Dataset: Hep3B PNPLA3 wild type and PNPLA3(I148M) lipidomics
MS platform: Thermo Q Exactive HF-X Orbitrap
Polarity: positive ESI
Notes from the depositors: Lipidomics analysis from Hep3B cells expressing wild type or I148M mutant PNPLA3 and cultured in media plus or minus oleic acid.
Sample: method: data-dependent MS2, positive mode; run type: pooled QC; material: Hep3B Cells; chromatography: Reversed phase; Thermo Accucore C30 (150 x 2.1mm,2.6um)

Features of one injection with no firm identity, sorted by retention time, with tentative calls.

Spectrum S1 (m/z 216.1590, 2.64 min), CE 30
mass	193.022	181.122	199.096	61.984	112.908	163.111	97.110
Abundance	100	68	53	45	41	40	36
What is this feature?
Tentative composition C11H22NO3+. The call may need more than this one scan.

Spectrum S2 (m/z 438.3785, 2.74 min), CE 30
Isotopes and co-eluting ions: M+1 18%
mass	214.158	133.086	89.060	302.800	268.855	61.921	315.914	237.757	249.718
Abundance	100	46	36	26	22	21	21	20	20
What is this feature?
Unknown.

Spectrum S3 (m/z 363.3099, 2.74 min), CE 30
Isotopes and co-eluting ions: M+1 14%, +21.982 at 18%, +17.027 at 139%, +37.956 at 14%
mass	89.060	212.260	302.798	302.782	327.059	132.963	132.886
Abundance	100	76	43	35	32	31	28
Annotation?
Tentative composition C20H43O5+. Another ion of the same compound would help confirm this. Some main peaks are unassigned, so the spectrum may be mixed.

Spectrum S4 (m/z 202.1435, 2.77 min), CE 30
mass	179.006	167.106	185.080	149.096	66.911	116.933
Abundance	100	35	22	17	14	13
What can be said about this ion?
Tentative composition C10H20NO3+. The call may need more than this one scan. Some main peaks are unassigned, so the spectrum may be mixed. The spectrum may be mixed.

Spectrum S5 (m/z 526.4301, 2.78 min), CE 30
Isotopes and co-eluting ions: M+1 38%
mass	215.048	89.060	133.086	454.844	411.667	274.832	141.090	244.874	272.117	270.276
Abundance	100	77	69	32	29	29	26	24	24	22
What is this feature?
No annotation.

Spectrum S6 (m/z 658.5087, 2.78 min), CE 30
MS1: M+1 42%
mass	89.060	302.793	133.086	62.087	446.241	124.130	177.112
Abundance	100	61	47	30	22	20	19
ann	C4H9O2+	-	C6H13O3+	-	-	-	C8H17O4+
What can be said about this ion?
Tentative composition C33H72NO11+.
Candidates for C33H68O11 [M+NH4]+, with the chance of each: C13-Alcohol-10-ethoxylate, CCCCCCCCCCCCCOCCOCCOCCOCCOCCOCCOCCOCCOCCOCCO: 0.22 | other: 0.78

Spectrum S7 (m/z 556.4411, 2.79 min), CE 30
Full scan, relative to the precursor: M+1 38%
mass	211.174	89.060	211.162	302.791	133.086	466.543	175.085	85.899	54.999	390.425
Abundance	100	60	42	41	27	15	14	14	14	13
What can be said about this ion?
Tentative composition C28H62NO9+. Some main peaks are unassigned, so the spectrum may be mixed.

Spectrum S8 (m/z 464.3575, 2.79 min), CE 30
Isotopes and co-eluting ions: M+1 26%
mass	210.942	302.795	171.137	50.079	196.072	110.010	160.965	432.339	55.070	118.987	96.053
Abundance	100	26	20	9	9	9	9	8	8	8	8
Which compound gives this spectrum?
Tentative composition C24H50NO7+. This scan alone may not settle the call. Some main peaks are unassigned, so the spectrum may be mixed.

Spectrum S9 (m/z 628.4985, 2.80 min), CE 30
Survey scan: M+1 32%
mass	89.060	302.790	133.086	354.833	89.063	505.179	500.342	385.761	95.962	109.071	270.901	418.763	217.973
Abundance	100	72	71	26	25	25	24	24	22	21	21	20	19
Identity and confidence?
Ion C32H70NO10+, likely [M+NH4]+ of C32H66O10; structure open. Some main peaks are unassigned, so the spectrum may be mixed.

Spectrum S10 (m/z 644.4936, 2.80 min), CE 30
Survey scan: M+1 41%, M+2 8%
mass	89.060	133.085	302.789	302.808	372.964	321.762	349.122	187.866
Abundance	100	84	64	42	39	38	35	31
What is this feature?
Ion C32H70NO11+, likely [M+NH4]+ of C32H66O11; structure open.

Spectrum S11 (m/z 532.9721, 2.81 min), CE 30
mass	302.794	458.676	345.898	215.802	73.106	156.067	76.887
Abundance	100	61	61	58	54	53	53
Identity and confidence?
Reads as inorganic or metal-containing ion.

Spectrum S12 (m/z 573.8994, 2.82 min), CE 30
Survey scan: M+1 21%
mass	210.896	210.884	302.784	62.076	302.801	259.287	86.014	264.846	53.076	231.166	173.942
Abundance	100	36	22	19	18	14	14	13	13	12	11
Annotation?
Reads as inorganic or metal-containing ion.

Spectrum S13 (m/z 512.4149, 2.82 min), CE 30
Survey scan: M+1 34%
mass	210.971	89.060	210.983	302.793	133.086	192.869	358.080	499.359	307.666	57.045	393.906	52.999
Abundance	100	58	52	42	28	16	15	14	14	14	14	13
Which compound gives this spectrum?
No confident match or formula.

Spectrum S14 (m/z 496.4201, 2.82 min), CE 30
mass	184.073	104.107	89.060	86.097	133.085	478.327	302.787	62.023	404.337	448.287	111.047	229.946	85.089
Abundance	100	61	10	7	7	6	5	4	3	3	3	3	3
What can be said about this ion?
Unknown. The spectrum may be mixed.

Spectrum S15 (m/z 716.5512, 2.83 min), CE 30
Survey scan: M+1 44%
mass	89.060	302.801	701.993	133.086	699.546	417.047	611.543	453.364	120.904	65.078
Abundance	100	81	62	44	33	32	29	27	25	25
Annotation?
Not annotated.

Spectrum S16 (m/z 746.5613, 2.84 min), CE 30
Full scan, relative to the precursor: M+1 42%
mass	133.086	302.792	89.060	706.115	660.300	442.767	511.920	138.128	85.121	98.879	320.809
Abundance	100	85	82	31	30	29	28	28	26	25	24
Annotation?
Tentative composition C37H80NO13+. Some main peaks are unassigned, so the spectrum may be mixed.

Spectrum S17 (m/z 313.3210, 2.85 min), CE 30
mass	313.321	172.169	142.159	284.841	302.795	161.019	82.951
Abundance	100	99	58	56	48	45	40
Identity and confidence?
Tentative composition C19H41N2O+. The call may need more than this one scan.

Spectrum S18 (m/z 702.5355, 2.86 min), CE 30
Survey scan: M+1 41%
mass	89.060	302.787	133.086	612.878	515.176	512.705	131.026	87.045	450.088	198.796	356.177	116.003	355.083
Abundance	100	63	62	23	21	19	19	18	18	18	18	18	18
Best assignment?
Unassigned.

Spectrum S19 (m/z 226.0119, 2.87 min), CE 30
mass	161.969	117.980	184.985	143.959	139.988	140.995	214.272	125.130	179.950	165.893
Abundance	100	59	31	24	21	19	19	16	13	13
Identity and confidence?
Reads as inorganic or metal-containing ion. The spectrum may be mixed.

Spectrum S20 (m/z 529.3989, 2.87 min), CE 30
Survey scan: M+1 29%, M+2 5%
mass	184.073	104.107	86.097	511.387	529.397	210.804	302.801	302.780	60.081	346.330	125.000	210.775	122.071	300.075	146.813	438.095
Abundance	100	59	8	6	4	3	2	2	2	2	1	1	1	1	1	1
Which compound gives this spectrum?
Candidate ion formulas, none certain: C32H53N2O4+, score 0.91. If right, neutral C32H52N2O4, [M+H]+. Under C32H53N2O4+: fragment formulas: 104.107 C5H14NO+, 86.097 C5H12N+.

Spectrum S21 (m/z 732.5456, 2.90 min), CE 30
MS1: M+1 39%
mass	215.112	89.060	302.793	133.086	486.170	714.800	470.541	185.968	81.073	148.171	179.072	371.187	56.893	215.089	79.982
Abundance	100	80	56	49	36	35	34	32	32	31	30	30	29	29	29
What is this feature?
Tentative composition C36H78NO13+. Some main peaks are unassigned, so the spectrum may be mixed.

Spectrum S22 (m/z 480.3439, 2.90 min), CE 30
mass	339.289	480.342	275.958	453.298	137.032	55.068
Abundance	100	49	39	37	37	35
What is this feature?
Composition C24H51NO6P+; not identified further. This scan alone may not settle the call. The spectrum may be mixed.
